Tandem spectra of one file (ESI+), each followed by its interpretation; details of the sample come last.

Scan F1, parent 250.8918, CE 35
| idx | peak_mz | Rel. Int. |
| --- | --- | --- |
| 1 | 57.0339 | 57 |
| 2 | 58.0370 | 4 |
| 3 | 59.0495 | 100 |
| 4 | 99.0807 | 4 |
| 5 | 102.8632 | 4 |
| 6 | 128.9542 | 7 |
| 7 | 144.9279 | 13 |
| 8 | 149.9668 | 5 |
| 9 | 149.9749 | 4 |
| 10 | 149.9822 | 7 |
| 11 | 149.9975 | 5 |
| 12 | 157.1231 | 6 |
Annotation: No confident match or formula. The spectrum may be mixed. Eluted at 7.7 min.

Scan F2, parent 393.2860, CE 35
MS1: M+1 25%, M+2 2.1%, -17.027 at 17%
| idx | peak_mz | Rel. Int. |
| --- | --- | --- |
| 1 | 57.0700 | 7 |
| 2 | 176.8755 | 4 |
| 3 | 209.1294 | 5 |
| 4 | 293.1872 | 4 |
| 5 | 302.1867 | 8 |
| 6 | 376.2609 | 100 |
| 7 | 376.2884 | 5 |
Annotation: Neutral losses: NH3 to 376.2609. [M+NH4]+ of C21H33N3O3; best candidate, uncertain: CC(C)(C)C(=O)Nc1cc(NC(=O)C(C)(C)C)cc(NC(=O)C(C)(C)C)c1. A better scan would help confirm this. Eluted at 7.7 min.
Chance of each structure for C21H33N3O3 [M+NH4]+: CC(C)(C)C(=O)Nc1cc(NC(=O)C(C)(C)C)cc(NC(=O)C(C)(C)C)c1: 55% | none of these: 45%

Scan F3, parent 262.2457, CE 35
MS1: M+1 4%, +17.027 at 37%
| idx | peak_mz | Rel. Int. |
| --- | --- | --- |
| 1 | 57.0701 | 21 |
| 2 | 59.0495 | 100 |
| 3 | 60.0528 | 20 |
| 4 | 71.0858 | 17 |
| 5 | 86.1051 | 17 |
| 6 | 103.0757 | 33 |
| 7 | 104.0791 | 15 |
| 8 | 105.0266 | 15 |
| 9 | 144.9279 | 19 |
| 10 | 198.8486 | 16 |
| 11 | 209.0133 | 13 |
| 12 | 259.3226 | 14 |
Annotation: Ion C15H33O3+, likely [M+H]+ of C15H32O3; structure open. The selected precursor is its M+1 isotope peak. Eluted at 7.7 min.

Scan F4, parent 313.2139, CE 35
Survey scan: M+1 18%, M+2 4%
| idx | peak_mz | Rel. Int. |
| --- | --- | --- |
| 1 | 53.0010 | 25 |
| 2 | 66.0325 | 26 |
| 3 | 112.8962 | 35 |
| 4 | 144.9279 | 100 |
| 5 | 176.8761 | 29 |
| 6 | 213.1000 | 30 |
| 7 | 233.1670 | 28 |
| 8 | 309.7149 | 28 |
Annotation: Ion formula C16H34KO3+; adduct and structure open. Another ion of the same compound would help confirm this. Some main peaks are unassigned, so the spectrum may be mixed. Eluted at 7.7 min.

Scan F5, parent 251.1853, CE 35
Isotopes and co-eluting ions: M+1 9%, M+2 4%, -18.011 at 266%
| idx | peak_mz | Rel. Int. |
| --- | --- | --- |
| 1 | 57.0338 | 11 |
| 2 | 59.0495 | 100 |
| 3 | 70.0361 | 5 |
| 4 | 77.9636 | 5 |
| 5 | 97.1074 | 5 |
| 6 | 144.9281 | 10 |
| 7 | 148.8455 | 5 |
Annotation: [M+H]+ of C12H26O5; best candidate, uncertain: Tetrapropylene glycol, CC(O)COC(C)COC(C)COC(C)CO. Eluted at 7.7 min.
Chance of each structure for C12H26O5 [M+H]+: Tetrapropylene glycol, CC(O)COC(C)COC(C)COC(C)CO: 65% | CC(O)COC(C)COCC(C)OCC(C)O: 5% | none of these: 30%

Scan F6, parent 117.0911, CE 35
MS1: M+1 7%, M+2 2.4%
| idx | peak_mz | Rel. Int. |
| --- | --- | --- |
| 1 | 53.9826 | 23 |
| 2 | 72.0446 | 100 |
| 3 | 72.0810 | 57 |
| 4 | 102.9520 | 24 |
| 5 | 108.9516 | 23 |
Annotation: Ion formula C6H13O2+; adduct and structure open. A better scan would help confirm this. Some main peaks are unassigned, so the spectrum may be mixed. Eluted at 7.7 min.

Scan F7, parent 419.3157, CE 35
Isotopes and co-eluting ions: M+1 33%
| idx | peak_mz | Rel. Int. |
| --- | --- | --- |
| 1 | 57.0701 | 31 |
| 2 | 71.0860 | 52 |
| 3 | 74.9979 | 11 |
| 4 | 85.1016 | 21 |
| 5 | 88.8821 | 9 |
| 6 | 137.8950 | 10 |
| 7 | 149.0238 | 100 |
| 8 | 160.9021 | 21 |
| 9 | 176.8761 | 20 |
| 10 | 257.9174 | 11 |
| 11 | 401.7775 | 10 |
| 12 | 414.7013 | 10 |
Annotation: Ion C26H43O4+, likely [M+H]+ of C26H42O4; structure open. Class: Benzene and substituted derivatives. A better scan would help confirm this. Eluted at 7.7 min.
Chance of each structure for C26H42O4 [M+H]+: Diisononyl phthalate, CC(C)CCCCCCOC(=O)c1ccccc1C(=O)OCCCCCCC(C)C: 30% | Bis(3,5,5-trimethylhexyl) phthalate, CC(CCOC(=O)c1ccccc1C(=O)OCCC(C)CC(C)(C)C)CC(C)(C)C: 6% | Dinonyl phthalate, CCCCCCCCCOC(=O)c1ccccc1C(=O)OCCCCCCCCC: 3% | Octyl decyl phthalate, CCCCCCCCCCOC(=O)c1ccccc1C(=O)OCCCCCCCC: 3% | none of these: 58%

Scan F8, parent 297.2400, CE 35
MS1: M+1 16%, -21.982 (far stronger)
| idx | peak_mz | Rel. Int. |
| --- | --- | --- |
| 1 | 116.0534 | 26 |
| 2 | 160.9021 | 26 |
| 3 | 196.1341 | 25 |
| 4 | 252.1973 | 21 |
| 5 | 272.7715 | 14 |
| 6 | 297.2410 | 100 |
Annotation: Ion formula C16H34NaO3+; adduct and structure open. Another ion of the same compound would help confirm this. Some main peaks are unassigned, so the spectrum may be mixed. Eluted at 7.7 min.

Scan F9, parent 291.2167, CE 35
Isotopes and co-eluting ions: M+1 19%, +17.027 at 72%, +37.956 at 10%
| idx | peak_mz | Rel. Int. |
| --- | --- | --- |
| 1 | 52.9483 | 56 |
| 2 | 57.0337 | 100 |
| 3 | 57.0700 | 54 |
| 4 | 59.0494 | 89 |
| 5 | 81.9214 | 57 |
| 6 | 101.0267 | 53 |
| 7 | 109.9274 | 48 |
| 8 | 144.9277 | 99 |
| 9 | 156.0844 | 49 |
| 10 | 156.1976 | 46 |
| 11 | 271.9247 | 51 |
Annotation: Tentative composition C15H31O5+. Some main peaks are unassigned, so the spectrum may be mixed. Eluted at 7.7 min.

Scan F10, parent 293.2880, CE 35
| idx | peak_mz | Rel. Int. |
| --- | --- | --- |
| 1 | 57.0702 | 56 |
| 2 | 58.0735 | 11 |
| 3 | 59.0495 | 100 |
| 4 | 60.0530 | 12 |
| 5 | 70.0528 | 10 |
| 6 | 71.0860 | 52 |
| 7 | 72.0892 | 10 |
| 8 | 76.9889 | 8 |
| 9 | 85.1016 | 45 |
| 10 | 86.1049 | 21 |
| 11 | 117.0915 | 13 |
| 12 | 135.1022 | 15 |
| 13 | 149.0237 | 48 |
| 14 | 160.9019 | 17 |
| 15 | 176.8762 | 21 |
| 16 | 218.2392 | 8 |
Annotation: Ion C16H38NO3+, likely [M+NH4]+ of C16H34O3; structure open. The selected precursor is its M+1 isotope peak. The spectrum may be mixed. Eluted at 7.7 min.

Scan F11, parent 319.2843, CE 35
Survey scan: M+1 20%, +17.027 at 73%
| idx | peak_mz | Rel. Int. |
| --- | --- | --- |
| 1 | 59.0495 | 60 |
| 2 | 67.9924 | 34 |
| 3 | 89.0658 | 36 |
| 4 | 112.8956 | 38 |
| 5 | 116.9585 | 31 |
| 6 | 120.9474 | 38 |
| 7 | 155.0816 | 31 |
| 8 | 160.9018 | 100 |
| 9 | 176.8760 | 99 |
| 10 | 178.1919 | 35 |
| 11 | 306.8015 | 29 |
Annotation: Tentative composition C18H39O4+. Another ion of the same compound would help confirm this. Some main peaks are unassigned, so the spectrum may be mixed. Eluted at 7.7 min.

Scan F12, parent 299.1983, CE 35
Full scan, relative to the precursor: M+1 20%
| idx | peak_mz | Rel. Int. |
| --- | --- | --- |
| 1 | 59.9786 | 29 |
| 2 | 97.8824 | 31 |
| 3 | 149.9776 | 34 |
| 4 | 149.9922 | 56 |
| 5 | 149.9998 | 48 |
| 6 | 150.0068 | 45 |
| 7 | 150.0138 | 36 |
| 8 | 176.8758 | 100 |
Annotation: Ion formula C15H32KO3+; adduct and structure open. Another ion of the same compound would help confirm this. Some main peaks are unassigned, so the spectrum may be mixed. Eluted at 7.7 min.

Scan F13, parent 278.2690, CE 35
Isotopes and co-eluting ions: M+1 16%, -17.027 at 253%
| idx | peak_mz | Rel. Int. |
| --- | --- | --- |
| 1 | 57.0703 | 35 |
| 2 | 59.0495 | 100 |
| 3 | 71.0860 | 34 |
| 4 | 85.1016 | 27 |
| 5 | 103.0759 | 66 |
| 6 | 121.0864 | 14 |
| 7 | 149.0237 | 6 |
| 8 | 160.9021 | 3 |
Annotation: Tentatively 1-[2-(2-methoxyethoxy)ethoxy]decane, CCCCCCCCCCOCCOCCOC or a related isomer (C15H32O3, [M+NH4]+). Class: Organooxygen compounds. Eluted at 7.7 min.
Chance of each structure for C15H32O3 [M+NH4]+: 1-[2-(2-methoxyethoxy)ethoxy]decane, CCCCCCCCCCOCCOCCOC: 52% | 2-(1-decoxypropan-2-yloxy)ethanol, CCCCCCCCCCOCC(C)OCCO: 4% | none of these: 44%

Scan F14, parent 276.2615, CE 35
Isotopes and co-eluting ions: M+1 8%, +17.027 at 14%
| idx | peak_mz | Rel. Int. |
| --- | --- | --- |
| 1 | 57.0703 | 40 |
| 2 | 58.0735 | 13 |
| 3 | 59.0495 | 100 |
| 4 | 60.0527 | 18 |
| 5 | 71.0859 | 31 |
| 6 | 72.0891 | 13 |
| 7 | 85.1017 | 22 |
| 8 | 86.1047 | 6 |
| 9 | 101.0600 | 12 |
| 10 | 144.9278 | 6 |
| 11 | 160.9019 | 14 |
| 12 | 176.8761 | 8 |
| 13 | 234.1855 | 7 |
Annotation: Ion C16H35O3+, likely [M+H]+ of C16H34O3; structure open. The selected precursor is its M+1 isotope peak. Eluted at 7.7 min.

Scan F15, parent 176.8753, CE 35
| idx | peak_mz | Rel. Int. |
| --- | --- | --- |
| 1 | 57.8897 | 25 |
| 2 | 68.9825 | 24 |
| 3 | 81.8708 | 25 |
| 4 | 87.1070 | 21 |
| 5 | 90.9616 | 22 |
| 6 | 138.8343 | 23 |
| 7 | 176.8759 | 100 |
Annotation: Likely inorganic or metal-containing ion. Eluted at 7.7 min.

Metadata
Source: Vibrio cholerae
Acquired on: Thermo Fusion Orbitrap
Material: bacterial cells
Strain: N16961 background
Method: hilic pos
This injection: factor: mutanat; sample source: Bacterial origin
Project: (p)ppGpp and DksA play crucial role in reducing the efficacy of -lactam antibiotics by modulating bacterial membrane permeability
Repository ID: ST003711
